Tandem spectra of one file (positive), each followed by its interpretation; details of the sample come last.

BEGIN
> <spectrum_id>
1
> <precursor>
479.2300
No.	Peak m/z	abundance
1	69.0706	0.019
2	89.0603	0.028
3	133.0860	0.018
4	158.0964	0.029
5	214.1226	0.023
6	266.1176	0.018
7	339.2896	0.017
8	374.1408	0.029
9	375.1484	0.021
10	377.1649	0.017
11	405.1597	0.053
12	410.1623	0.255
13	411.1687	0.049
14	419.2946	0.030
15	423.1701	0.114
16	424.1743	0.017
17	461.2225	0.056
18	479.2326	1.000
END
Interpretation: Precursor loses C5H8 to 411.1687. Low-mass fragments fit 158.0964 C11H12N+, 133.0860 C6H13O3+, 89.0603 C4H9O2+, 69.0706 C5H9+. Candidate ion formulas, none certain: C29H32N2NaO3+, score 0.10. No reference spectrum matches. tR 45.4 min.

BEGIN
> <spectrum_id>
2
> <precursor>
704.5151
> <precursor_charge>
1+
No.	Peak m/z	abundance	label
1	57.0707	0.083	C4H9+
2	71.0862	0.168	C5H11+
3	73.0655	0.065	C4H9O+
4	85.1018	0.213	C6H13+
5	87.0446	0.119	C4H7O2+
6	89.0602	1.000	C4H9O2+
7	117.0913	0.111	C6H13O2+
8	131.0703	0.050	C6H11O3+
9	133.0860	0.670	C6H13O3+
10	141.1637	0.049	C10H21+
11	177.1121	0.226	C8H17O4+
12	221.1382	0.041	C10H21O5+
13	229.2161	0.063	C14H29O2+
14	317.2109	0.149	C20H29O3+
15	563.5032	0.136
END
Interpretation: Tentatively CCCCCCCCCCOCCOCCOCCOCCOCCOCCOCCOCCOCCOCCOCCOCCO or a related isomer (C34H70O13, [M+NH4]+). Class: Organooxygen compounds. tR 45.5 min.
Ranked candidates for C34H70O13 [M+NH4]+: CCCCCCCCCCOCCOCCOCCOCCOCCOCCOCCOCCOCCOCCOCCOCCO: 52% | other: 48%

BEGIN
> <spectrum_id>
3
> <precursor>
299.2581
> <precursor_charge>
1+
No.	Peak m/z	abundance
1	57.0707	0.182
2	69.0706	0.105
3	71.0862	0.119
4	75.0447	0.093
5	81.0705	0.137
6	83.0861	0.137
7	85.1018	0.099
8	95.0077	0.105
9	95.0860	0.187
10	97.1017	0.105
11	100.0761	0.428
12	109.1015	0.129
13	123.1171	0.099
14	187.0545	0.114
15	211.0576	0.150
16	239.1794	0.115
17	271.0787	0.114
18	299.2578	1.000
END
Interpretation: Ion formula C18H35O3+; adduct and structure open. tR 45.5 min.

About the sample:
Sample origin: Aspergillus nidulans
Acquired on: Q Exactive
Study design: Aspergillus nidulans wild type is compared with a strain in which the histone deacetylase RpdA is knocked down, to see how HDAC loss changes the secondary metabolome. Three biological replicates of each strain were extracted with organic solvent.
Preparation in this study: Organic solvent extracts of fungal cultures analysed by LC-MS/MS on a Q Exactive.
Extract: organic solvent extract
Strain: FGSC A4
Genotype: wild type
Data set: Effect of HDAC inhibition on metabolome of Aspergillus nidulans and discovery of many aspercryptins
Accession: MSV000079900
